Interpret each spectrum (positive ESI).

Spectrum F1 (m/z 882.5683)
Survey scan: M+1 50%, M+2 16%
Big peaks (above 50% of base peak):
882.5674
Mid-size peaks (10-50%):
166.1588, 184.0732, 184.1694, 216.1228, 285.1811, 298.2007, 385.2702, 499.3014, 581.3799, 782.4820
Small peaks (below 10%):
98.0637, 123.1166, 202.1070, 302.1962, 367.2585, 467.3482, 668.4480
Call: Fragments with one fitting formula: 166.1588 C11H20N+, 123.1166 C9H15+. Retention time: 1.7 min. CE 30.

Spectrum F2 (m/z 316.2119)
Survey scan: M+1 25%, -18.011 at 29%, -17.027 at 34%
Big peaks (above 50% of base peak):
102.0910 [C5H12NO+], 316.2118 [precursor]
Mid-size peaks (10-50%):
79.9264, 88.1119 [C5H14N+], 111.0441 [C6H7O2+], 123.1173 [C9H15+], 216.1230 [C10H18NO4+]
Call: [M+H]+ of C16H29NO5; best candidate, uncertain: COC(=O)CCC(=O)OCCN1C(C)(C)CC(O)CC1(C)C. Retention time: 1.7 min. CE 30.
Chance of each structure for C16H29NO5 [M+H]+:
COC(=O)CCC(=O)OCCN1C(C)(C)CC(O)CC1(C)C: 0.60
not listed: 0.40

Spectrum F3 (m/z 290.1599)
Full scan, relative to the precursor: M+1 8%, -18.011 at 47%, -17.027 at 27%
Big peaks (above 50% of base peak):
169.0860 [C9H13O3+]
Mid-size peaks (10-50%):
98.0615, 127.0767, 167.1064 [C10H15O2+], 169.1027, 185.1161 [C10H17O3+], 227.1289
Call: Likely formula C13H20O6 ([M+NH4]+, ion C13H24NO6+). A better scan would help confirm this. Retention time: 1.7 min. CE 30.
Chance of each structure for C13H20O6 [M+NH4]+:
6,8-dioxotridecanedioic acid, O=C(O)CCCCC(=O)CC(=O)CCCCC(=O)O: 0.04
CCC1CC(=O)OC(C)CC(=O)OC(C)CC(=O)O1: 0.03
CC(C)(CC(=O)CC(=O)CC(C)(C)C(=O)O)C(=O)O (in silico): 0.03
not listed: 0.90

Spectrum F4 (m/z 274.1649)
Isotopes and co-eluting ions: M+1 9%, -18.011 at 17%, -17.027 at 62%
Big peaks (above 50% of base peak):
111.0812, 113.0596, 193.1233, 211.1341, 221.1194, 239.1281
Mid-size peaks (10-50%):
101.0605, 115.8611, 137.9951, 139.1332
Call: Ion formula C13H24NO5+; adduct and structure open. A better scan would help confirm this. Retention time: 1.7 min. CE 30.

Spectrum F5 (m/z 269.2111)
Big peaks (above 50% of base peak):
69.0702 [C5H9+], 83.0859 [C6H11+], 95.0851 [C7H11+], 109.1013 [C8H13+], 111.0804 [C7H11O+], 123.0802 [C8H11O+], 123.1179, 165.0913, 181.1221 [C11H17O2+ (C5H12O lost)], 251.2006 [C16H27O2+ (H2O lost)]
Call: [M+H]+ of C16H28O3; best candidate, uncertain: COC(C)(C)CCCC(C)CC=CC(C)=CC(=O)O. The spectrum may be mixed. Retention time: 1.7 min. CE 30.
Chance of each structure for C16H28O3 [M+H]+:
COC(C)(C)CCCC(C)CC=CC(C)=CC(=O)O: 0.62
not listed: 0.38

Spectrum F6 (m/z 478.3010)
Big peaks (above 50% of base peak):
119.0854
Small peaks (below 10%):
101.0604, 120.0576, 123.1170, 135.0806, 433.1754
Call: Candidate ion formulas, none certain: C23H44NO9+, score 0.70. Under C23H44NO9+: fragments: 135.0806 C9H11O+, 123.1170 C9H15+, 119.0854 C9H11+. The spectrum may be mixed. Retention time: 1.7 min. CE 30.

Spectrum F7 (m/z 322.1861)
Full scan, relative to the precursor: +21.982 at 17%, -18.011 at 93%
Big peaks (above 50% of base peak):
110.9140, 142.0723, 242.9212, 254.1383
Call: Tentative composition C14H28NO7+. Another ion of the same compound would help confirm this. Retention time: 1.7 min. CE 30.

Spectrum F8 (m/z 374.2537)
Big peaks (above 50% of base peak):
74.0964 [C4H12N+], 88.1119 [C5H14N+], 105.0415, 108.9619, 213.1151
Mid-size peaks (10-50%):
101.0399
Call: Tentative composition C19H36NO6+. A better scan would help confirm this. The spectrum may be mixed. Retention time: 1.7 min. CE 30.

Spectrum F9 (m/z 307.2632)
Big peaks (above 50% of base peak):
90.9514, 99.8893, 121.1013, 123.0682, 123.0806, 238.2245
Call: Tentative composition C20H35O2+. The spectrum may be mixed. Retention time: 1.7 min. CE 30.

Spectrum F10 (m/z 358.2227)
Big peaks (above 50% of base peak):
88.1121 [C5H14N+], 144.1023 [C7H14NO2+]
Mid-size peaks (10-50%):
60.9713, 102.1280 [C6H16N+], 150.8906, 205.0779, 255.8118, 321.7649, 338.9915
Call: Tentative composition C18H32NO6+. A better scan would help confirm this. The spectrum may be mixed. Retention time: 1.7 min. CE 30.

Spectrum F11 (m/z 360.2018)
Big peaks (above 50% of base peak):
88.1124 [C5H14N+], 99.0439 [C5H7O2+], 109.0643 [C7H9O+], 163.0746 [C10H11O2+], 205.0804, 338.8571
Call: Tentative composition C17H30NO7+. A better scan would help confirm this. The spectrum may be mixed. Retention time: 1.7 min. CE 30.

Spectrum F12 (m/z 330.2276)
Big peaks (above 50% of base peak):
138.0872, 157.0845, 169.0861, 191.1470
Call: Tentative composition C17H32NO5+. The spectrum may be mixed. Retention time: 1.7 min. CE 30.

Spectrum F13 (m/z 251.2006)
Big peaks (above 50% of base peak):
133.0651 [C9H9O+]
Mid-size peaks (10-50%):
95.0854 [C7H11+], 166.0028
Call: Tentative composition C16H27O2+. The spectrum may be mixed. Retention time: 1.7 min. CE 30.

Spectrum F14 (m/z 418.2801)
Big peaks (above 50% of base peak):
74.0966 [C4H12N+], 88.1120 [C5H14N+], 123.0817
Mid-size peaks (10-50%):
56.9977 [C2HO2+], 60.0805 [C3H10N+], 99.0447 [C5H7O2+]
Call: Ion formula C21H40NO7+; adduct and structure open. A better scan would help confirm this. The spectrum may be mixed. Retention time: 1.7 min. CE 30.

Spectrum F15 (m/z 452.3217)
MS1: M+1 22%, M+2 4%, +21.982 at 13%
Big peaks (above 50% of base peak):
89.0596 [C4H9O2+], 145.1222 [C8H17O2+], 155.0702 [C8H11O3+], 163.1328 [C8H19O3+]
Mid-size peaks (10-50%):
107.0701 [C4H11O3+], 119.0854 [C9H11+], 157.0859 [C8H13O3+], 173.0809 [C8H13O4+], 217.1069 [C10H17O5+], 255.1591, 261.1332, 317.1958
Small peaks (below 10%):
57.0698 [C4H9+], 88.1120, 99.0439 [C5H7O2+], 101.0960 [C6H13O+], 111.0440 [C6H7O2+], 273.1700
Call: [M+NH4]+ of C22H42O8; best candidate, uncertain: Bis[2-(2-butoxyethoxy)ethyl] hexandioate, CCCCOCCOCCOC(=O)CCCCC(=O)OCCOCCOCCCC. Retention time: 1.7 min. CE 30.
Chance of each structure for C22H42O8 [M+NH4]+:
Bis[2-(2-butoxyethoxy)ethyl] hexandioate, CCCCOCCOCCOC(=O)CCCCC(=O)OCCOCCOCCCC: 0.69
bis[2-(2-butoxyethoxy)ethyl] 2-propylpropanedioate, CCCCOCCOCCOC(=O)C(CCC)C(=O)OCCOCCOCCCC: 0.03
not listed: 0.28

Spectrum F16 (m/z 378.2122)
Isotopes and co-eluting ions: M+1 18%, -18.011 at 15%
Big peaks (above 50% of base peak):
57.0334 [C3H5O+], 97.0647 [C6H9O+], 99.0440 [C5H7O2+]
Mid-size peaks (10-50%):
55.0543 [C4H7+], 59.0492 [C3H7O+], 66.9050, 71.0491 [C4H7O+], 95.0856 [C7H11+], 102.1269 [C6H16N+], 112.9723, 113.0598 [C6H9O2+], 115.0746 [C6H11O2+], 122.8583
Call: Tentative composition C17H32NO8+. Retention time: 1.7 min. CE 30.
Chance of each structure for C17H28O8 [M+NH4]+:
C(OCC(COCC1CO1)(COCC1CO1)COCC1CO1)C1CO1: 0.22
bis[3-(oxiran-2-ylmethoxy)propyl] pentanedioate, O=C(CCCC(=O)OCCCOCC1CO1)OCCCOCC1CO1: 0.06
not listed: 0.72

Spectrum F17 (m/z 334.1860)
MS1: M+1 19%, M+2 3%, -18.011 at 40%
Big peaks (above 50% of base peak):
97.0648 [C6H9O+], 113.0599 [C6H9O2+]
Mid-size peaks (10-50%):
57.0334 [C3H5O+], 79.0134, 95.0855 [C7H11+], 99.0440 [C5H7O2+], 99.8916, 101.0599 [C5H9O2+], 111.0434 [C6H7O2+], 115.0750 [C6H11O2+], 149.0590 [C9H9O2+], 213.9927
Call: Likely formula C15H24O7 ([M+NH4]+, ion C15H28NO7+). A better scan would help confirm this. Retention time: 1.7 min. CE 30.

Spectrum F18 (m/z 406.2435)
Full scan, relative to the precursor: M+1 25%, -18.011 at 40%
Big peaks (above 50% of base peak):
88.1120 [C5H14N+], 113.0598 [C6H9O2+]
Mid-size peaks (10-50%):
103.9695, 174.2020
Call: Tentative composition C19H36NO8+. A better scan would help confirm this. Retention time: 1.7 min. CE 30.

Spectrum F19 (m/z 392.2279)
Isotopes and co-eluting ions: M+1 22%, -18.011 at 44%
Big peaks (above 50% of base peak):
85.0650 [C5H9O+], 88.1123 [C5H14N+], 97.0649 [C6H9O+], 109.0647 [C7H9O+], 113.0598 [C6H9O2+], 115.0758 [C6H11O2+], 123.0807 [C8H11O+], 149.0240 [C8H5O3+]
Mid-size peaks (10-50%):
55.0545 [C4H7+], 95.9032, 111.0808 [C7H11O+], 117.8854, 174.1610
Call: Tentative composition C18H34NO8+. A better scan would help confirm this. Retention time: 1.7 min. CE 30.

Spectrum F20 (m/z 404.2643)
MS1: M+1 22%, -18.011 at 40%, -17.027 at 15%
Big peaks (above 50% of base peak):
88.1121 [C5H14N+]
Mid-size peaks (10-50%):
57.9174, 243.1597 [C13H23O4+], 302.9715, 319.3470
Call: Tentative composition C20H38NO7+. Retention time: 1.8 min. CE 30.

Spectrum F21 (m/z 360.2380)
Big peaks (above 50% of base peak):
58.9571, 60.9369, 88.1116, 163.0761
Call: Tentative composition C18H34NO6+. A better scan would help confirm this. The spectrum may be mixed. Retention time: 1.8 min. CE 30.

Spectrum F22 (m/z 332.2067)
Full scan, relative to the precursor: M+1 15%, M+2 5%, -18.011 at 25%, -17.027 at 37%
Big peaks (above 50% of base peak):
65.0887, 88.1123 [C5H14N+], 96.9955, 169.0860 [C9H13O3+]
Mid-size peaks (10-50%):
272.7005
Call: Tentative composition C16H30NO6+. A better scan would help confirm this. Retention time: 1.8 min. CE 30.

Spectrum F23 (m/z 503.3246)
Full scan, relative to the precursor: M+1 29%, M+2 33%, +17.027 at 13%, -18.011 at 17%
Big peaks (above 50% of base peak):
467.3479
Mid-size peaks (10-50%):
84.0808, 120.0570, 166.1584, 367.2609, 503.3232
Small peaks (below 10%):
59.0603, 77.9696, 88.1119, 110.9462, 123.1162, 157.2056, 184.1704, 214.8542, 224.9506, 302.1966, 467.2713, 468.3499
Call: Candidate ion formulas, none certain: C26H48ClN2O5+, score 0.20. Precursor loses HCl to 467.3479. Fragments with one fitting formula: 166.1584 C11H20N+, 88.1119 C5H14N+, 84.0808 C5H10N+. Retention time: 1.8 min. CE 30.

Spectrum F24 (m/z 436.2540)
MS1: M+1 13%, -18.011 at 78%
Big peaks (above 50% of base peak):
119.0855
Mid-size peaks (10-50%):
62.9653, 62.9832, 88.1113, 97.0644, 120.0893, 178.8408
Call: Fragments with one fitting formula: 119.0855 C9H11+, 97.0644 C6H9O+. Retention time: 1.8 min. CE 30.

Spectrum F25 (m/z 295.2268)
Big peaks (above 50% of base peak):
83.0850 [C6H11+], 109.1014 [C8H13+], 123.1170 [C9H15+], 159.0331
Call: Tentative composition C18H31O3+. The spectrum may be mixed. Retention time: 1.8 min. CE 30.

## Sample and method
Source: Caenorhabditis elegans
MS platform: Thermo Orbitrap ID-X Tribrid
Genotype: osm-8(dr170) mutant
Medium: NGM plates with OP50, 51 mM NaCl
Method: positive mode lipidomics, C18
Time: day 1 adult
Material: whole worms (day 1 adults)
Run details: sample source: C.Elegans tissue
Project: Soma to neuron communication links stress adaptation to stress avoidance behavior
